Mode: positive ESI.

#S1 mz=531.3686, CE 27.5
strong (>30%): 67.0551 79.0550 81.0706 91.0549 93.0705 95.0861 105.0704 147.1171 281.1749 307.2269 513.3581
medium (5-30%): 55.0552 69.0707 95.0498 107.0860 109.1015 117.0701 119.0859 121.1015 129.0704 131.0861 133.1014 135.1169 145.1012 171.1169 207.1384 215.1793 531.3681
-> Ion C32H51O6+, likely [M+H]+ of C32H50O6; structure open. (p = 0.76).
Annotated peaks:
m/z 55.0552 C4H7+
m/z 67.0551 C5H7+
m/z 69.0707 C5H9+
m/z 79.0550 C6H7+
m/z 81.0706 C6H9+
m/z 91.0549 C7H7+
m/z 93.0705 C7H9+
m/z 95.0498 C6H7O+
m/z 95.0861 C7H11+
m/z 105.0704 C8H9+
m/z 107.0860 C8H11+
m/z 109.1015 C8H13+
m/z 117.0701 C9H9+
m/z 119.0859 C9H11+
m/z 121.1015 C9H13+
m/z 129.0704 C10H9+
m/z 131.0861 C10H11+
m/z 133.1014 C10H13+
m/z 135.1169 C10H15+
m/z 145.1012 C11H13+
m/z 147.1171 C11H15+
m/z 171.1169 C13H15+
m/z 207.1384 C13H19O2+
m/z 215.1793 C16H23+
m/z 281.1749 C16H25O4+
m/z 307.2269 C19H31O3+
m/z 513.3581 C32H49O5+ loss of H2O
m/z 531.3681 precursor

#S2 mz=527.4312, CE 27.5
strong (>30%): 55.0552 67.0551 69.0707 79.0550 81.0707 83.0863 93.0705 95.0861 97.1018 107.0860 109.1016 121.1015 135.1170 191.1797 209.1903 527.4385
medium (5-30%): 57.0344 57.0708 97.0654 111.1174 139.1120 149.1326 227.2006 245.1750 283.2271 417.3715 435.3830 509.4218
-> Mass differences fit H2O to 509.4218. Small ions: 149.1326 C11H17+, 139.1120 C9H15O+, 135.1170 C10H15+, 121.1015 C9H13+, 111.1174 C8H15+, 109.1016 C8H13+, 107.0860 C8H11+, 97.1018 C7H13+, 97.0654 C6H9O+, 95.0861 C7H11+, 93.0705 C7H9+, 83.0863 C6H11+. No confident formula. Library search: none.

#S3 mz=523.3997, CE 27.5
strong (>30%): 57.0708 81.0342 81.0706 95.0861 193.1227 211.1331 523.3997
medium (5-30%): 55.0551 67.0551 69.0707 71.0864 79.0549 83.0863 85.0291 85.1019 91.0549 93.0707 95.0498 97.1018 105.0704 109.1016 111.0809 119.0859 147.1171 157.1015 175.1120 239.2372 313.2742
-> Best ion formula, uncertain: C31H55O6+. (p = 0.81).
Annotated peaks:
m/z 55.0551 C4H7+
m/z 57.0708 C4H9+
m/z 67.0551 C5H7+
m/z 69.0707 C5H9+
m/z 71.0864 C5H11+
m/z 79.0549 C6H7+
m/z 81.0342 C5H5O+
m/z 81.0706 C6H9+
m/z 83.0863 C6H11+
m/z 85.0291 C4H5O2+
m/z 85.1019 C6H13+
m/z 91.0549 C7H7+
m/z 93.0707 C7H9+
m/z 95.0498 C6H7O+
m/z 95.0861 C7H11+
m/z 97.1018 C7H13+
m/z 105.0704 C8H9+
m/z 109.1016 C8H13+
m/z 111.0809 C7H11O+
m/z 119.0859 C9H11+
m/z 147.1171 C11H15+
m/z 157.1015 C12H13+
m/z 175.1120 C12H15O+
m/z 193.1227 C12H17O2+
m/z 211.1331 C12H19O3+
m/z 239.2372 C16H31O+
m/z 313.2742 C19H37O3+
m/z 523.3997 precursor

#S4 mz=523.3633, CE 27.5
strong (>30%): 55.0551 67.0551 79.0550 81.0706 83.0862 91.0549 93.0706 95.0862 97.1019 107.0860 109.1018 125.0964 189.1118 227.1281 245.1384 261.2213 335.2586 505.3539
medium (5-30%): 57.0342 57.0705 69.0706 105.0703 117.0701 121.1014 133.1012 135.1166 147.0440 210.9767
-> Best ion formula, uncertain: C30H51O7+.
Annotated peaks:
m/z 55.0551 C4H7+
m/z 57.0342 C3H5O+
m/z 57.0705 C4H9+
m/z 67.0551 C5H7+
m/z 69.0706 C5H9+
m/z 79.0550 C6H7+
m/z 81.0706 C6H9+
m/z 83.0862 C6H11+
m/z 91.0549 C7H7+
m/z 93.0706 C7H9+
m/z 95.0862 C7H11+
m/z 97.1019 C7H13+
m/z 105.0703 C8H9+
m/z 107.0860 C8H11+
m/z 109.1018 C8H13+
m/z 117.0701 C9H9+
m/z 121.1014 C9H13+
m/z 125.0964 C8H13O+
m/z 133.1012 C10H13+
m/z 135.1166 C10H15+
m/z 147.0440 C9H7O2+
m/z 189.1118 C9H17O4+
m/z 227.1281 C12H19O4+
m/z 245.1384 C12H21O5+
m/z 261.2213 C18H29O+
m/z 335.2586 C21H35O3+
m/z 505.3539 C30H49O6+ loss of H2O

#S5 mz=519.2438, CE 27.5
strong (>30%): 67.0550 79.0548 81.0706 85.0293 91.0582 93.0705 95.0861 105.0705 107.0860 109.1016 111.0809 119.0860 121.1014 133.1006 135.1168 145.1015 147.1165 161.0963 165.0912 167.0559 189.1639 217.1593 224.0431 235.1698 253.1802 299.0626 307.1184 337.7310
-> Ion C24H39O12+, likely [M+H]+ of C24H38O12; structure open. (p = 0.84).
Annotated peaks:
m/z 67.0550 C5H7+
m/z 79.0548 C6H7+
m/z 81.0706 C6H9+
m/z 85.0293 C4H5O2+
m/z 93.0705 C7H9+
m/z 95.0861 C7H11+
m/z 105.0705 C8H9+
m/z 107.0860 C8H11+
m/z 109.1016 C8H13+
m/z 111.0809 C7H11O+
m/z 119.0860 C9H11+
m/z 121.1014 C9H13+
m/z 135.1168 C10H15+
m/z 145.1015 C11H13+
m/z 147.1165 C11H15+
m/z 161.0963 C11H13O+
m/z 165.0912 C10H13O2+
m/z 167.0559 C5H11O6+
m/z 189.1639 C14H21+
m/z 217.1593 C15H21O+
m/z 235.1698 C15H23O2+
m/z 253.1802 C15H25O3+
m/z 299.0626 C9H15O11+

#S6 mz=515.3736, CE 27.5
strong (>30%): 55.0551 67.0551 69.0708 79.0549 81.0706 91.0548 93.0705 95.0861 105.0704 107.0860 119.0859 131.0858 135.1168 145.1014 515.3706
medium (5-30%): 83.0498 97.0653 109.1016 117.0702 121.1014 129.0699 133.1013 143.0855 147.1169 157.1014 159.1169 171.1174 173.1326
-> Small ions: 173.1326 C13H17+, 171.1174 C13H15+, 159.1169 C12H15+, 157.1014 C12H13+, 147.1169 C11H15+, 145.1014 C11H13+, 135.1168 C10H15+, 133.1013 C10H13+, 131.0858 C10H11+, 129.0699 C10H9+, 121.1014 C9H13+, 119.0859 C9H11+, 117.0702 C9H9+, 109.1016 C8H13+, 107.0860 C8H11+, 105.0704 C8H9+, 97.0653 C6H9O+, 95.0861 C7H11+, 93.0705 C7H9+, 91.0548 C7H7+, 83.0498 C5H7O+, 81.0706 C6H9+, 79.0549 C6H7+. Commonly read as 91.0548 (benzyl or tropylium), though other structures fit. No confident formula. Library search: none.

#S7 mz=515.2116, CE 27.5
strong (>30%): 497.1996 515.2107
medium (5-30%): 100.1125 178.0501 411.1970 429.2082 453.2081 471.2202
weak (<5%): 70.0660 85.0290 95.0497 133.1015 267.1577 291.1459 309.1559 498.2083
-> Small ions: 100.1125 C6H14N+. Formula candidates: C22H36NaO12+, score 0.29. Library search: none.

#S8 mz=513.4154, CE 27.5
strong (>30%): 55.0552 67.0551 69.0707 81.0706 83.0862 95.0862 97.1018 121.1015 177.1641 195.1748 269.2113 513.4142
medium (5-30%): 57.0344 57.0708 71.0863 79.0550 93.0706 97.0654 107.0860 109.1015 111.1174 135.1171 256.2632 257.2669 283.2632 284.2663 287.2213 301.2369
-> Small ions: 135.1171 C10H15+, 121.1015 C9H13+, 111.1174 C8H15+, 109.1015 C8H13+, 107.0860 C8H11+, 97.1018 C7H13+, 97.0654 C6H9O+, 95.0862 C7H11+, 93.0706 C7H9+, 83.0862 C6H11+. No confident formula. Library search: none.

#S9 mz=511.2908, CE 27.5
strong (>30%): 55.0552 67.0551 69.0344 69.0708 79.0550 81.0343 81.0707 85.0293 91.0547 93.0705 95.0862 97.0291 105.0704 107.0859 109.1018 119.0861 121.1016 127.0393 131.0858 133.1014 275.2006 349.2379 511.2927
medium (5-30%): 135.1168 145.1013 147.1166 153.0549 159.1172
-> Best ion formula, uncertain: C27H43O9+. (p = 0.81).
Annotated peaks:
m/z 55.0552 C4H7+
m/z 67.0551 C5H7+
m/z 69.0344 C4H5O+
m/z 69.0708 C5H9+
m/z 79.0550 C6H7+
m/z 81.0343 C5H5O+
m/z 81.0707 C6H9+
m/z 85.0293 C4H5O2+
m/z 91.0547 C7H7+
m/z 93.0705 C7H9+
m/z 95.0862 C7H11+
m/z 97.0291 C5H5O2+
m/z 105.0704 C8H9+
m/z 107.0859 C8H11+
m/z 109.1018 C8H13+
m/z 119.0861 C9H11+
m/z 121.1016 C9H13+
m/z 127.0393 C6H7O3+
m/z 131.0858 C10H11+
m/z 133.1014 C10H13+
m/z 135.1168 C10H15+
m/z 145.1013 C11H13+
m/z 147.1166 C11H15+
m/z 153.0549 C8H9O3+
m/z 159.1172 C12H15+
m/z 275.2006 C18H27O2+
m/z 349.2379 C21H33O4+
m/z 511.2927 precursor

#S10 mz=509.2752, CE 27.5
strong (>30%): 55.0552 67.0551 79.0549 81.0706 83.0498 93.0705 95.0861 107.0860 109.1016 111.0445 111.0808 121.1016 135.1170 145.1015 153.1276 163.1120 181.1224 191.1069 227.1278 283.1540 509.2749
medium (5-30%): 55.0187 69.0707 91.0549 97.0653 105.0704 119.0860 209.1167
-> Best ion formula, uncertain: C27H41O9+. (p = 0.77).
Annotated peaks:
m/z 55.0187 C3H3O+
m/z 55.0552 C4H7+
m/z 67.0551 C5H7+
m/z 69.0707 C5H9+
m/z 79.0549 C6H7+
m/z 81.0706 C6H9+
m/z 83.0498 C5H7O+
m/z 91.0549 C7H7+
m/z 93.0705 C7H9+
m/z 95.0861 C7H11+
m/z 97.0653 C6H9O+
m/z 105.0704 C8H9+
m/z 107.0860 C8H11+
m/z 109.1016 C8H13+
m/z 111.0445 C6H7O2+
m/z 111.0808 C7H11O+
m/z 119.0860 C9H11+
m/z 121.1016 C9H13+
m/z 135.1170 C10H15+
m/z 145.1015 C11H13+
m/z 153.1276 C10H17O+
m/z 163.1120 C11H15O+
m/z 181.1224 C11H17O2+
m/z 191.1069 C12H15O2+
m/z 227.1278 C12H19O4+
m/z 283.1540 C15H23O5+
m/z 509.2749 precursor

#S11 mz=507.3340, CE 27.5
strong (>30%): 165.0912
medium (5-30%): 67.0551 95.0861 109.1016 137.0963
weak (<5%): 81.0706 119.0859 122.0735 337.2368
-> Best ion formula, uncertain: C29H47O7+. Likely class: Prenol lipids. (p = 0.87).
Annotated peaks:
m/z 67.0551 C5H7+
m/z 81.0706 C6H9+
m/z 95.0861 C7H11+
m/z 109.1016 C8H13+
m/z 137.0963 C9H13O+
m/z 165.0912 C10H13O2+

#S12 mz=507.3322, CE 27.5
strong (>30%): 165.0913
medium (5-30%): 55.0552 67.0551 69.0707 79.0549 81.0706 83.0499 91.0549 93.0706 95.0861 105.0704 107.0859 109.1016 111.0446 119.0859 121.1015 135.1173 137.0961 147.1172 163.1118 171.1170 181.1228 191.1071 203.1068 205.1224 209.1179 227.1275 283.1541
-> Formula candidates: C29H47O7+, score 0.76. If right, neutral C29H46O7, [M+H]+. Under C29H47O7+: peaks explained: 283.1541 C15H23O5+, 227.1275 C12H19O4+, 209.1179 C12H17O3+, 205.1224 C13H17O2+, 203.1068 C13H15O2+, 191.1071 C12H15O2+, 181.1228 C11H17O2+, 171.1170 C13H15+, 165.0913 C10H13O2+, 163.1118 C11H15O+, 147.1172 C11H15+, 137.0961 C9H13O+, 135.1173 C10H15+, 121.1015 C9H13+, 119.0859 C9H11+, 111.0446 C6H7O2+, 109.1016 C8H13+, 107.0859 C8H11+, 105.0704 C8H9+, 95.0861 C7H11+, 93.0706 C7H9+, 91.0549 C7H7+, 83.0499 C5H7O+, 81.0706 C6H9+, 79.0549 C6H7+, 69.0707 C5H9+, 67.0551 C5H7+, 55.0552 C4H7+. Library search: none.

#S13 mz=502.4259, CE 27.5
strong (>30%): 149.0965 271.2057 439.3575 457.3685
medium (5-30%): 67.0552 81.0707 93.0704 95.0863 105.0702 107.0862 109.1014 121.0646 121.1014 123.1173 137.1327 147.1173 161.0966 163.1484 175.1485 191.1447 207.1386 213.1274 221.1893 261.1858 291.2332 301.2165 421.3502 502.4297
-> Best ion formula, uncertain: C32H56NO3+. (p = 0.57).
Annotated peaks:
m/z 67.0552 C5H7+
m/z 81.0707 C6H9+
m/z 93.0704 C7H9+
m/z 95.0863 C7H11+
m/z 105.0702 C8H9+
m/z 107.0862 C8H11+
m/z 109.1014 C8H13+
m/z 121.0646 C8H9O+
m/z 121.1014 C9H13+
m/z 123.1173 C9H15+
m/z 137.1327 C10H17+
m/z 147.1173 C11H15+
m/z 149.0965 C10H13O+
m/z 161.0966 C11H13O+
m/z 163.1484 C12H19+
m/z 175.1485 C13H19+
m/z 207.1386 C13H19O2+
m/z 213.1274 C15H17O+
m/z 261.1858 C17H25O2+
m/z 271.2057 C19H27O+
m/z 291.2332 C19H31O2+
m/z 301.2165 C20H29O2+
m/z 439.3575 C30H47O2+ loss of C2H9NO
m/z 457.3685 C30H49O3+ loss of C2H7N
m/z 502.4297 precursor

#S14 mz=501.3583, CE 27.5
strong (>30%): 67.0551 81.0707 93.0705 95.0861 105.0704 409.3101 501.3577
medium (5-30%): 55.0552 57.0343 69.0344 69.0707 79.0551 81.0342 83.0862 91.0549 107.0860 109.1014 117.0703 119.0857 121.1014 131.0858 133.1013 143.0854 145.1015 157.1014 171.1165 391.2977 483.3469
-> Best ion formula, uncertain: C31H49O5+. (p = 0.76).
Annotated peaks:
m/z 55.0552 C4H7+
m/z 57.0343 C3H5O+
m/z 67.0551 C5H7+
m/z 69.0344 C4H5O+
m/z 69.0707 C5H9+
m/z 79.0551 C6H7+
m/z 81.0342 C5H5O+
m/z 81.0707 C6H9+
m/z 83.0862 C6H11+
m/z 91.0549 C7H7+
m/z 93.0705 C7H9+
m/z 95.0861 C7H11+
m/z 105.0704 C8H9+
m/z 107.0860 C8H11+
m/z 109.1014 C8H13+
m/z 117.0703 C9H9+
m/z 119.0857 C9H11+
m/z 121.1014 C9H13+
m/z 131.0858 C10H11+
m/z 133.1013 C10H13+
m/z 143.0854 C11H11+
m/z 145.1015 C11H13+
m/z 157.1014 C12H13+
m/z 171.1165 C13H15+
m/z 501.3577 precursor

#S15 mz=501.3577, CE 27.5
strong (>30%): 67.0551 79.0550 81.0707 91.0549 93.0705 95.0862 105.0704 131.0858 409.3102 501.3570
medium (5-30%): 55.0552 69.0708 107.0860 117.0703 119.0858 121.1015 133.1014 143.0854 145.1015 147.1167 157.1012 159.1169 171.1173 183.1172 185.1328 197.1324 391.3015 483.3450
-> Best ion formula, uncertain: C31H49O5+.
Annotated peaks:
m/z 55.0552 C4H7+
m/z 67.0551 C5H7+
m/z 69.0708 C5H9+
m/z 79.0550 C6H7+
m/z 81.0707 C6H9+
m/z 91.0549 C7H7+
m/z 93.0705 C7H9+
m/z 95.0862 C7H11+
m/z 105.0704 C8H9+
m/z 107.0860 C8H11+
m/z 117.0703 C9H9+
m/z 119.0858 C9H11+
m/z 121.1015 C9H13+
m/z 131.0858 C10H11+
m/z 133.1014 C10H13+
m/z 143.0854 C11H11+
m/z 145.1015 C11H13+
m/z 147.1167 C11H15+
m/z 157.1012 C12H13+
m/z 159.1169 C12H15+
m/z 171.1173 C13H15+
m/z 183.1172 C14H15+
m/z 185.1328 C14H17+
m/z 197.1324 C15H17+
m/z 391.3015 C28H39O+
m/z 409.3102 C28H41O2+ loss of C3H8O3
m/z 501.3570 precursor

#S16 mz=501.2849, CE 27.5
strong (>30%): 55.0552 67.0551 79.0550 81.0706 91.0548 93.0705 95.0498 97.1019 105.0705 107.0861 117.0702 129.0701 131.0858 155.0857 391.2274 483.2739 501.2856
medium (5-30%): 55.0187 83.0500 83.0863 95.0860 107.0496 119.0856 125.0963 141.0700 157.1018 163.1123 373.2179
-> Best ion formula, uncertain: C29H41O7+. (p = 0.85).
Annotated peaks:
m/z 55.0187 C3H3O+
m/z 55.0552 C4H7+
m/z 67.0551 C5H7+
m/z 79.0550 C6H7+
m/z 81.0706 C6H9+
m/z 83.0500 C5H7O+
m/z 83.0863 C6H11+
m/z 91.0548 C7H7+
m/z 93.0705 C7H9+
m/z 95.0498 C6H7O+
m/z 95.0860 C7H11+
m/z 97.1019 C7H13+
m/z 105.0705 C8H9+
m/z 107.0496 C7H7O+
m/z 107.0861 C8H11+
m/z 117.0702 C9H9+
m/z 119.0856 C9H11+
m/z 125.0963 C8H13O+
m/z 129.0701 C10H9+
m/z 131.0858 C10H11+
m/z 141.0700 C11H9+
m/z 155.0857 C12H11+
m/z 157.1018 C12H13+
m/z 163.1123 C11H15O+
m/z 373.2179 C26H29O2+
m/z 391.2274 C26H31O3+
m/z 501.2856 precursor

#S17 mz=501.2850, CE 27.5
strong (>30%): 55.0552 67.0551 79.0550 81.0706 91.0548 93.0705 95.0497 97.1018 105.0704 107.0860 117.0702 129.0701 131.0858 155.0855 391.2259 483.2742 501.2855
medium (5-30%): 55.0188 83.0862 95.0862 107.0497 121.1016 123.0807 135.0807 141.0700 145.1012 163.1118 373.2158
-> Best ion formula, uncertain: C29H41O7+. (p = 0.85).
Annotated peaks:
m/z 55.0188 C3H3O+
m/z 55.0552 C4H7+
m/z 67.0551 C5H7+
m/z 79.0550 C6H7+
m/z 81.0706 C6H9+
m/z 83.0862 C6H11+
m/z 91.0548 C7H7+
m/z 93.0705 C7H9+
m/z 95.0497 C6H7O+
m/z 95.0862 C7H11+
m/z 97.1018 C7H13+
m/z 105.0704 C8H9+
m/z 107.0497 C7H7O+
m/z 107.0860 C8H11+
m/z 117.0702 C9H9+
m/z 121.1016 C9H13+
m/z 123.0807 C8H11O+
m/z 129.0701 C10H9+
m/z 131.0858 C10H11+
m/z 135.0807 C9H11O+
m/z 141.0700 C11H9+
m/z 145.1012 C11H13+
m/z 155.0855 C12H11+
m/z 163.1118 C11H15O+
m/z 483.2742 C29H39O6+ loss of H2O
m/z 501.2855 precursor

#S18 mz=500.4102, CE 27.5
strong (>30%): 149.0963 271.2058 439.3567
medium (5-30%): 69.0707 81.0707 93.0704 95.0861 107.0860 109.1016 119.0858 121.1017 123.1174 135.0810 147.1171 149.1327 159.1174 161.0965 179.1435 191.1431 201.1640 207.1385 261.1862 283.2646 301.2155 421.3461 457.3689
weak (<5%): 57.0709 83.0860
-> Best ion formula, uncertain: C32H54NO3+. (p = 0.57).
Annotated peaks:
m/z 57.0709 C4H9+
m/z 69.0707 C5H9+
m/z 81.0707 C6H9+
m/z 83.0860 C6H11+
m/z 93.0704 C7H9+
m/z 95.0861 C7H11+
m/z 107.0860 C8H11+
m/z 109.1016 C8H13+
m/z 119.0858 C9H11+
m/z 121.1017 C9H13+
m/z 123.1174 C9H15+
m/z 135.0810 C9H11O+
m/z 147.1171 C11H15+
m/z 149.0963 C10H13O+
m/z 149.1327 C11H17+
m/z 159.1174 C12H15+
m/z 161.0965 C11H13O+
m/z 179.1435 C12H19O+
m/z 191.1431 C13H19O+
m/z 201.1640 C15H21+
m/z 207.1385 C13H19O2+
m/z 261.1862 C17H25O2+
m/z 271.2058 C19H27O+
m/z 283.2646 C18H35O2+
m/z 457.3689 C30H49O3+ loss of C2H5N

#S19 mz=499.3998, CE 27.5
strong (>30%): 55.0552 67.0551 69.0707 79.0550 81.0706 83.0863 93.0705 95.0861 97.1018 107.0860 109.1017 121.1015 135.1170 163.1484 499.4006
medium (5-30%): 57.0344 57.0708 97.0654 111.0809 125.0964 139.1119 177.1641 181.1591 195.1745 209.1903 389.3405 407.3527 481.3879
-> Small ions: 163.1484 C12H19+, 139.1119 C9H15O+, 135.1170 C10H15+, 125.0964 C8H13O+, 121.1015 C9H13+, 111.0809 C7H11O+, 109.1017 C8H13+, 107.0860 C8H11+, 97.1018 C7H13+, 97.0654 C6H9O+, 95.0861 C7H11+, 93.0705 C7H9+. No confident formula. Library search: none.

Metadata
Species named by the depositors: Nephrolepis auriculata
Mass spectrometer: Q Exactive
Title: Reference metabolome of Nephrolepis auriculata, several tissues, redundant spectra removed
